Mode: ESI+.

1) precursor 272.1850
DOMINANT, 60-100% | 195.138 [C12H19O2+] / 201.054
MAJOR, 25-60% | 135.044 [C8H7O2+] / 255.159 [C14H23O4+]
MINOR, 5-25% | 84.960 / 98.060 / 143.049 [C10H7O+] / 151.148 [C11H19+] / 171.044 / 192.911 / 196.141 / 202.058 / 210.921 / 220.905 / 248.900 / 266.910
TRACE, 0-5% | 70.066 / 109.101 / 115.054 / 139.075 / 149.133 / 159.044 / 167.143 / 173.059 / 174.900 / 175.147 / 238.915
Assignment: Ion C14H26NO4+, likely [M+NH4]+ of C14H22O4; structure open. Retention time: 5.9 min.

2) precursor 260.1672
DOMINANT, 60-100% | 243.141 [C13H23O2S+] / 260.167 [precursor]
MAJOR, 25-60% | 81.070 [C6H9+] / 87.026 [C4H7S+] / 95.085 [C7H11+] / 156.175 [C10H22N+] / 214.162 [C12H24NS+]
MINOR, 5-25% | 55.055 [C4H7+] / 57.070 [C4H9+] / 67.054 [C5H7+] / 69.070 [C5H9+] / 76.021 [C2H6NS+] / 83.085 [C6H11+] / 86.990 [C3H3OS+] / 97.101 [C7H13+] / 101.042 [C5H9S+] / 109.101 [C8H13+] / 116.052 [C5H10NS+] / 175.149 [C13H19+] / 228.197 / 237.907
Assignment: Tentatively 2-nonyl-1,3-thiazolidine-4-carboxylic acid, CCCCCCCCCC1NC(C(=O)O)CS1 (C13H25NO2S, [M+H]+). Likely class: Carboxylic acids and derivatives. Retention time: 5.8 min.
Chance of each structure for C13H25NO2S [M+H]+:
  56% 2-nonyl-1,3-thiazolidine-4-carboxylic acid, CCCCCCCCCC1NC(C(=O)O)CS1
  44% not listed

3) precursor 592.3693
DOMINANT, 60-100% | 85.028 [C4H5O2+]
MAJOR, 25-60% | 416.337 [C23H46NO5+] / 592.370 [precursor]
MINOR, 5-25% | 60.081 [C3H10N+] / 141.018 [C6H5O4+]
TRACE, 0-5% | 69.070 / 144.102 [C7H14NO2+] / 380.949 / 417.344
Assignment: Ion C29H54NO11+, likely [M+H]+ of C29H53NO11; structure open. Retention time: 5.5 min.

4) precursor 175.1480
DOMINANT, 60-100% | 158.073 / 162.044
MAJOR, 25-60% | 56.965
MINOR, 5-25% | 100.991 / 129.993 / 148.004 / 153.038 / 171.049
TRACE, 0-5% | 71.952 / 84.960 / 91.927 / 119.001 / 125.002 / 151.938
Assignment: Ion formula probably C13H19+. This spectrum alone may not be enough to confirm it. Much of the strong signal is not assigned to this ion. Retention time: 5.8 min.

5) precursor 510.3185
DOMINANT, 60-100% | 104.107 [C5H14NO+] / 184.073 [C5H15NO4P+]
MAJOR, 25-60% | 86.096 [C5H12N+] / 510.319 [precursor]
MINOR, 5-25% | 109.101 [C8H13+] / 125.000 [C2H6O4P+] / 181.026 [C5H10O5P+] / 240.099 [C8H19NO5P+]
TRACE, 0-5% | 60.081 [C3H10N+] / 81.070 / 95.085 [C7H11+] / 135.117 / 152.916 / 230.792 / 233.104 / 234.990 / 258.969 / 274.334 / 344.807
Assignment: A weak lead: LPC 16:1;O, C24H48NO8P, [M+H]+. Retention time: 5.9 min.

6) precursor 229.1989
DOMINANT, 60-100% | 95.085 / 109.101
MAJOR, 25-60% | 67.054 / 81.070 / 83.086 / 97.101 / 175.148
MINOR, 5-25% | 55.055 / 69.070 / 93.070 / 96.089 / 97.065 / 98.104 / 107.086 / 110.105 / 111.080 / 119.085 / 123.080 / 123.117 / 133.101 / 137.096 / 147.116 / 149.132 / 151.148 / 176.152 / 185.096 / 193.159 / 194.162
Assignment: Ion formula C13H26NO2+; adduct and structure open. The selected precursor is its M+1 isotope peak. Retention time: 5.8 min.

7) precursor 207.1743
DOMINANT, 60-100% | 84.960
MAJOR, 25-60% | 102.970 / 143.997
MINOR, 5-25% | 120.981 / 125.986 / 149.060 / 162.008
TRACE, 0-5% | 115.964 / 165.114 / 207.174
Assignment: Ion formula probably C14H23O+. This spectrum alone may not be enough to confirm it. Much of the strong signal is not assigned to this ion. Retention time: 5.5 min.

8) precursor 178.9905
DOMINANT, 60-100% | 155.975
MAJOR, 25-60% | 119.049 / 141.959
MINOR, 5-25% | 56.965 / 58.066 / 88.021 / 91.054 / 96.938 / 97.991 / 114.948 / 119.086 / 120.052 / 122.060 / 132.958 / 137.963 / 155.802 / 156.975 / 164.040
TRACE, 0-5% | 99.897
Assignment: Likely inorganic or metal-containing ion. Retention time: 5.8 min.

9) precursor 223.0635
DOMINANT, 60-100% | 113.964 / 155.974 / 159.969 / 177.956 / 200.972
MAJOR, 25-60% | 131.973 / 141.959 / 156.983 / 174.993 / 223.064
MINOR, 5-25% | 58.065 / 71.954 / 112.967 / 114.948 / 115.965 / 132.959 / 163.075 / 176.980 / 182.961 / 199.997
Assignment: Likely inorganic or metal-containing ion. Retention time: 5.7 min.

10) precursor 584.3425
DOMINANT, 60-100% | 355.263 [C24H35O2+]
MINOR, 5-25% | 81.070 [C6H9+] / 147.115 / 159.117 [C12H15+] / 161.133 [C12H17+] / 337.251 / 356.267 / 373.273 [C24H37O3+]
TRACE, 0-5% | 95.085 [C7H11+] / 107.086 / 109.065 / 109.101 / 135.117 / 145.101 / 173.132 [C13H17+] / 177.128 / 185.132 / 199.148 / 205.927 / 212.076 / 213.164 / 227.177 / 241.195 [C18H25+] / 319.241 [C24H31+] / 451.482 / 571.025
Assignment: Ion C30H50NO10+, likely [M+NH4]+ of C30H46O10; structure open. Likely class: Steroids and steroid derivatives. Retention time: 5.5 min.

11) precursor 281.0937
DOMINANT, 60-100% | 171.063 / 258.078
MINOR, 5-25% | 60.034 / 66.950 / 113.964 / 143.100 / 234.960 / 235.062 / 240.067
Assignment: Probably not a sample metabolite as such: iron adduct ion, FeC12H21N2O2+. Retention time: 5.7 min.

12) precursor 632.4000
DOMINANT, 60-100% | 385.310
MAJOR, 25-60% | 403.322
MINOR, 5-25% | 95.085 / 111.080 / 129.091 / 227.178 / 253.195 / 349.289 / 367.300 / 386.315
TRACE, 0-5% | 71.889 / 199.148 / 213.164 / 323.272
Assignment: Ion formula probably C32H58NO11+. Retention time: 5.5 min.

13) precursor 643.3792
DOMINANT, 60-100% | 76.039 [C2H6NO2+] / 414.300 [C26H40NO3+] / 432.310 [C26H42NO4+]
MAJOR, 25-60% | 339.268 [C24H35O+]
MINOR, 5-25% | 85.065 [C5H9O+] / 135.116 [C10H15+] / 141.018 [C6H5O4+] / 147.117 [C11H15+] / 149.133 [C11H17+] / 158.081 [C7H12NO3+] / 161.133 [C12H17+] / 175.148 [C13H19+] / 201.164 [C15H21+] / 215.180 [C16H23+] / 229.159 [C16H21O+] / 321.256 [C24H33+] / 402.300 [C25H40NO3+] / 415.304 / 433.313 / 450.320 [C26H44NO5+]
TRACE, 0-5% | 95.085 / 107.086 / 173.133 / 189.163 / 203.180 / 211.147
Assignment: [M+NH4]+ of C32H51NO11; a weak lead is Glycochenodeoxycholic acid 3-glucuronide, CC(CCC(=O)NCC(=O)O)C1CCC2C3C(O)CC4CC(OC5OC(C(=O)O)C(O)C(O)C5O)CCC4(C)C3CCC12C or something close to it. Likely class: Steroids and steroid derivatives. Retention time: 5.6 min.
Chance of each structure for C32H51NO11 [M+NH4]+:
  33% Glycochenodeoxycholic acid 3-glucuronide, CC(CCC(=O)NCC(=O)O)C1CCC2C3C(O)CC4CC(OC5OC(C(=O)O)C(O)C(O)C5O)CCC4(C)C3CCC12C
  67% not listed

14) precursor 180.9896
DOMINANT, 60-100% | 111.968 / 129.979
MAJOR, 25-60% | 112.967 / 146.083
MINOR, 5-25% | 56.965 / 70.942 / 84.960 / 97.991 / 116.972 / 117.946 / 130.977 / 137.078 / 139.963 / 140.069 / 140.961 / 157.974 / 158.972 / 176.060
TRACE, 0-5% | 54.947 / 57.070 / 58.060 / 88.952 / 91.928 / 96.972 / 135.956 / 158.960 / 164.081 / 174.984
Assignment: Likely inorganic or metal-containing ion. Retention time: 5.6 min.

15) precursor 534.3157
DOMINANT, 60-100% | 104.107 [C5H14NO+]
MAJOR, 25-60% | 475.243 [C21H41NaO8P+]
MINOR, 5-25% | 86.096 [C5H12N+] / 146.981 [C2H5NaO4P+] / 351.251 [C19H36NaO4+] / 534.315 [precursor]
TRACE, 0-5% | 105.110
Assignment: A weak lead: LPC 16:0;O, C24H50NO8P, [M+Na]+. Retention time: 5.8 min.

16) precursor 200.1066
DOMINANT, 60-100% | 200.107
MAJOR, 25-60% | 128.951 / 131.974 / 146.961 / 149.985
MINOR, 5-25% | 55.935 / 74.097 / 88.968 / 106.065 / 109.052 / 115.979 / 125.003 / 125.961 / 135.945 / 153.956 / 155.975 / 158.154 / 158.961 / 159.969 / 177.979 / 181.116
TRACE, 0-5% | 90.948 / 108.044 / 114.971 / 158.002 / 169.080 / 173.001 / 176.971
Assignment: Ion formula C13H14NO+; adduct and structure open. This scan alone may not settle the call. Much of the strong signal is not assigned to this ion. Retention time: 5.9 min.

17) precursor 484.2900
DOMINANT, 60-100% | 255.210 [C19H27+]
MAJOR, 25-60% | 59.050 [C3H7O+] / 273.221 [C19H29O+]
MINOR, 5-25% | 117.091 [C6H13O2+] / 141.019 [C6H5O4+] / 147.116 [C11H15+] / 199.146 / 256.212 / 291.230
TRACE, 0-5% | 68.063 / 145.101 [C11H13+] / 145.165 / 160.053 / 160.903 / 258.160
Assignment: [M+NH4]+ of C25H38O8; a weak lead is Androsterone glucuronide, CC12CCC3C(CCC4CC(OC5OC(C(=O)O)C(O)C(O)C5O)CCC43C)C1CCC2=O or something close to it. Likely class: Steroids and steroid derivatives. Retention time: 5.6 min.
Chance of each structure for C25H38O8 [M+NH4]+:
  67% Androsterone glucuronide, CC12CCC3C(CCC4CC(OC5OC(C(=O)O)C(O)C(O)C5O)CCC43C)C1CCC2=O
  20% 5alpha-dihydrotestosterone 17-O-(beta-glucuronate), CC12CCC(=O)CC1CCC1C2CCC2(C)C(OC3OC(C(=O)O)C(O)C(O)C3O)CCC12
  13% not listed

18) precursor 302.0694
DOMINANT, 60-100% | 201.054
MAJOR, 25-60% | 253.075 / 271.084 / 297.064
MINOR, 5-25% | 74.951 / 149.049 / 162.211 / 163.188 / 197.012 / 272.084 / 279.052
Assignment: Probably not a sample metabolite as such: calcium adduct ion, CaC14H16NO4+. This scan alone may not settle the call. Retention time: 5.6 min.

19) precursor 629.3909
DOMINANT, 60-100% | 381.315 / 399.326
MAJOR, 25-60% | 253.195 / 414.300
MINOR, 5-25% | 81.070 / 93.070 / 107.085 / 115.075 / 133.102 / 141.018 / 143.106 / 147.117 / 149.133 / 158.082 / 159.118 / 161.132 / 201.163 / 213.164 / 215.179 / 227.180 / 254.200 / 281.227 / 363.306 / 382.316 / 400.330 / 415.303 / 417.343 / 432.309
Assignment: Formula candidates: C34H53N4O7+ (96% of fragment height). Small ions: 161.132 C12H17+, 149.133 C11H17+, 147.117 C11H15+, 143.106 C8H15O2+, 133.102 C10H13+, 115.075 C6H11O2+, 107.085 C8H11+, 93.070 C7H9+, 81.070 C6H9+. Retention time: 5.6 min.

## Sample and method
Source: Homo sapiens
MS platform: Q Exactive
Run details: dose: dilution factor 1; method: Kinetex 2.6 um C18; material: serum (NIST SRM 1950); extract: 80% ethanol
Data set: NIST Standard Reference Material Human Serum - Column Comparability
